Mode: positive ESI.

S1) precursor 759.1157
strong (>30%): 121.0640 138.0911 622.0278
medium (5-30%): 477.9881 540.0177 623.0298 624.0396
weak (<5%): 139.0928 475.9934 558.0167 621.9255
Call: Fragments with one fitting formula: 138.0911 C8H12NO+, 121.0640 C8H9O+. No confident formula. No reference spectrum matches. tR 35 s.

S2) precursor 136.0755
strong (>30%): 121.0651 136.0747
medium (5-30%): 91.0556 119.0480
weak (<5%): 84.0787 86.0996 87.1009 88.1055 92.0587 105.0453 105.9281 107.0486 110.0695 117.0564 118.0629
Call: Ion formula C8H10NO+; adduct and structure open. A better scan would help confirm this. tR 35 s.

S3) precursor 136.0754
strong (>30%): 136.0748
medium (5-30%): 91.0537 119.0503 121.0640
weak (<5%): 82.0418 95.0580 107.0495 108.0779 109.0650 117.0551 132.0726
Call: Ion formula C8H10NO+; adduct and structure open. Possibly formed in the source. tR 36 s.

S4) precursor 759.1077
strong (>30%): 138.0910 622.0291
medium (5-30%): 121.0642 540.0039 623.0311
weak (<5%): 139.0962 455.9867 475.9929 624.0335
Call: Fragments with one fitting formula: 138.0910 C8H12NO+, 121.0642 C8H9O+. No confident formula. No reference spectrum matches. tR 36 s.

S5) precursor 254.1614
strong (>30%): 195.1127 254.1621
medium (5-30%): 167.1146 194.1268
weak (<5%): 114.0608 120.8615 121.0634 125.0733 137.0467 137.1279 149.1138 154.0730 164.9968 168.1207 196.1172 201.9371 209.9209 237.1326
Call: No confident formula. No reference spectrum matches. tR 39 s.

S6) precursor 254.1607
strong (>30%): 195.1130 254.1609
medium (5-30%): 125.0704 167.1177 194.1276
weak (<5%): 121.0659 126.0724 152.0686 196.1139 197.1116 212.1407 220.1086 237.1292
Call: Ion C11H20N5O2+, likely [M+H]+ of C11H19N5O2; structure open. Class: Carboxylic acids and derivatives. A better scan would help confirm this. tR 41 s.
Assigned peaks: 254.1609 C11H20N5O2+ (precursor) | 195.1130 C10H15N2O2+ (loss of CH5N3) | 194.1276 C10H16N3O+ (loss of CH4N2O) | 167.1177 C9H15N2O+ (loss of C2H5N3O) | 125.0704 C6H9N2O+
Candidates for C11H19N5O2 [M+H]+, with the chance of each: Verpacamide A, NC(N)=NCCCC1NC(=O)C2CCCN2C1=O 41% | something else 59%

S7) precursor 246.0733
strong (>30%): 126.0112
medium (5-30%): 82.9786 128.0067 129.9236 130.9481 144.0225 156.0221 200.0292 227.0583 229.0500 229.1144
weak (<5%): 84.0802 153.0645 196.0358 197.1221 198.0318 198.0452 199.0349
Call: Ranked ion formulas (unconfirmed): C9H16N3OS2+, score 0.19. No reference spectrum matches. tR 41 s.

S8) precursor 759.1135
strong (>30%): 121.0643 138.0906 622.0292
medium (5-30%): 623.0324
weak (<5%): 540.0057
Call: Fragments with one fitting formula: 138.0906 C8H12NO+, 121.0643 C8H9O+. No confident formula. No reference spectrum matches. tR 42 s.

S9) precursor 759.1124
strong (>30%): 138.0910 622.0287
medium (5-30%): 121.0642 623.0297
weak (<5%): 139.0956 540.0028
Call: Fragments with one fitting formula: 138.0910 C8H12NO+, 121.0642 C8H9O+. No confident formula. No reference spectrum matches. tR 43 s.

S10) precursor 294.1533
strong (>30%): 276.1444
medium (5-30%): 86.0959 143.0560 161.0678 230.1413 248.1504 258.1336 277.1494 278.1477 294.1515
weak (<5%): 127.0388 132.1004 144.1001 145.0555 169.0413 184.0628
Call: Ion formula C12H24NO7+; adduct and structure open. A better scan would help confirm this. tR 44 s.

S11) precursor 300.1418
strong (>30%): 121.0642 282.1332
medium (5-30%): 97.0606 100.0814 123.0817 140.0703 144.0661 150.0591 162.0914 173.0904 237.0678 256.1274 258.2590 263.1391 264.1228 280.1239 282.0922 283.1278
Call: Ion formula C12H23NNaO6+; adduct and structure open. Another ion of the same compound would help confirm this. tR 46 s.

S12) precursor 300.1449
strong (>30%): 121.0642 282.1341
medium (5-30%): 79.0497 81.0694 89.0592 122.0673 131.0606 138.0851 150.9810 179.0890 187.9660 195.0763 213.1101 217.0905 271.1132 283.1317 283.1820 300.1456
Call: Neutral losses: H2O to 282.1341. Fragments with one fitting formula: 121.0642 C8H9O+, 89.0592 C4H9O2+, 81.0694 C6H9+. No confident formula. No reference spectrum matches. tR 47 s.

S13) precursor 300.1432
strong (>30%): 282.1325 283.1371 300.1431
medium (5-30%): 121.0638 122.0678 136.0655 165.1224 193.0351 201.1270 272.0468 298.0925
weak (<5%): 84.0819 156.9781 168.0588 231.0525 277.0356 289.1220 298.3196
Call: Neutral losses: H2O to 282.1325. Fragments with one fitting formula: 165.1224 C6H17N2O3+. No confident formula. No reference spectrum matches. tR 48 s.

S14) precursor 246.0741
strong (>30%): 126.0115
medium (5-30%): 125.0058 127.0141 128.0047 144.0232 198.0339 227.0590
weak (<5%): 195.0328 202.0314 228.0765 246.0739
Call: Likely iron adduct ion: FeC10H22OS+. tR 60 s.

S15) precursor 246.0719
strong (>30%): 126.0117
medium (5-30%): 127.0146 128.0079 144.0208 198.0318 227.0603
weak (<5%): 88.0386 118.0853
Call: Likely iron adduct ion: FeC10H22OS+. tR 61 s.

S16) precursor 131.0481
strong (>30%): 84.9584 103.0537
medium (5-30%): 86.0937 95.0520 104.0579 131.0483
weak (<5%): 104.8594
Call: Neutral losses: CO to 103.0537. Fragments with one fitting formula: 103.0537 C8H7+. No confident formula. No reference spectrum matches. tR 67 s.

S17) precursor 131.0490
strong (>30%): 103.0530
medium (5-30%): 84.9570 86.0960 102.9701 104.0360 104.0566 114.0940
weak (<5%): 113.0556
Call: Neutral losses: CO to 103.0530. No confident formula. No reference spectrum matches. tR 67 s.

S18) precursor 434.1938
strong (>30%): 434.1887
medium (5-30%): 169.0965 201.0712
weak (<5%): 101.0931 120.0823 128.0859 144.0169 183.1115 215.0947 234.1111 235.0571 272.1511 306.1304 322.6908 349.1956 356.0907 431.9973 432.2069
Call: Fragments with one fitting formula: 169.0965 C8H13N2O2+. No confident formula. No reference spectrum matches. tR 68 s.

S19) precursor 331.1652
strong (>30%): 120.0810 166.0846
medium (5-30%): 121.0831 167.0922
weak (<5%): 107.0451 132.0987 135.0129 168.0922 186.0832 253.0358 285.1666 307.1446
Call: Likely Phenylalanine, NC(Cc1ccccc1)C(=O)O (C9H11NO2, [2M+H]+). Another ion of the same compound would help confirm this. tR 70 s.
Assigned peaks: 166.0846 C9H12NO2+ | 120.0810 C8H10N+ phenylalanine immonium

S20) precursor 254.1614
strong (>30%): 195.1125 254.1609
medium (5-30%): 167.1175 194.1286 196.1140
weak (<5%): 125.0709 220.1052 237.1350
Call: [M+H]+ of C11H19N5O2; a weak lead is Verpacamide A, NC(N)=NCCCC1NC(=O)C2CCCN2C1=O or something close to it. Class: Carboxylic acids and derivatives. tR 71 s.
Assigned peaks: 254.1609 C11H20N5O2+ (precursor) | 195.1125 C10H15N2O2+ (loss of CH5N3) | 194.1286 C10H16N3O+ (loss of CH4N2O) | 167.1175 C9H15N2O+ (loss of C2H5N3O) | 125.0709 C6H9N2O+
Candidates for C11H19N5O2 [M+H]+, with the chance of each: Verpacamide A, NC(N)=NCCCC1NC(=O)C2CCCN2C1=O 59% | something else 41%

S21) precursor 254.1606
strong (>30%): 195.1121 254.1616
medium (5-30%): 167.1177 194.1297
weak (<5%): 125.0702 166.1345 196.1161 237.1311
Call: [M+H]+ of C11H19N5O2; a weak lead is Verpacamide A, NC(N)=NCCCC1NC(=O)C2CCCN2C1=O or something close to it. Class: Carboxylic acids and derivatives. tR 73 s.
Assigned peaks: 254.1616 C11H20N5O2+ (precursor) | 195.1121 C10H15N2O2+ (loss of CH5N3) | 167.1177 C9H15N2O+ (loss of C2H5N3O) | 125.0702 C6H9N2O+
Candidates for C11H19N5O2 [M+H]+, with the chance of each: Verpacamide A, NC(N)=NCCCC1NC(=O)C2CCCN2C1=O 60% | something else 40%

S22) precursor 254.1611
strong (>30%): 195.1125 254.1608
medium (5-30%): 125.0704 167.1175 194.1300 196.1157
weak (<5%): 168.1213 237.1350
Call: [M+H]+ of C11H19N5O2; a weak lead is Verpacamide A, NC(N)=NCCCC1NC(=O)C2CCCN2C1=O or something close to it. Class: Carboxylic acids and derivatives. tR 73 s.
Assigned peaks: 254.1608 C11H20N5O2+ (precursor) | 195.1125 C10H15N2O2+ (loss of CH5N3) | 167.1175 C9H15N2O+ (loss of C2H5N3O) | 125.0704 C6H9N2O+
Candidates for C11H19N5O2 [M+H]+, with the chance of each: Verpacamide A, NC(N)=NCCCC1NC(=O)C2CCCN2C1=O 59% | something else 41%

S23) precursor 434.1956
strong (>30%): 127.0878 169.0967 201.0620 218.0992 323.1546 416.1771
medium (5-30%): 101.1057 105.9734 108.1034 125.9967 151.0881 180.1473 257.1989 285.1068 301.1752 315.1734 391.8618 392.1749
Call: Fragments with one fitting formula: 169.0967 C8H13N2O2+. No confident formula. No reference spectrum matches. tR 91 s.

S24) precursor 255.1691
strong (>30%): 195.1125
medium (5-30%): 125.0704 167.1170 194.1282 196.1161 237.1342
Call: Fragments with one fitting formula: 167.1170 C9H15N2O+, 125.0704 C6H9N2O+. No confident formula. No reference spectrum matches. tR 94 s.

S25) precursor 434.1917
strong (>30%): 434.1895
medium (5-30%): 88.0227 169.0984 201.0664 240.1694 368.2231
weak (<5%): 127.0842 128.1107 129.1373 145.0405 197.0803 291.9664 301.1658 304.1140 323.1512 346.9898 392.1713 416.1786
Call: Neutral losses: H2O to 416.1786. No confident formula. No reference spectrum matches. tR 94 s.

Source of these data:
Source: Homo sapiens
Mass spectrometer: maXis impact HD
Method: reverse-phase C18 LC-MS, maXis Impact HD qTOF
Material: stool (fecal swab)
Extract: 90% ethanol-water
Dataset: American Gut Phase 1 - Metabolomics
Tags: human, stool, fecal, metabolome
Accession: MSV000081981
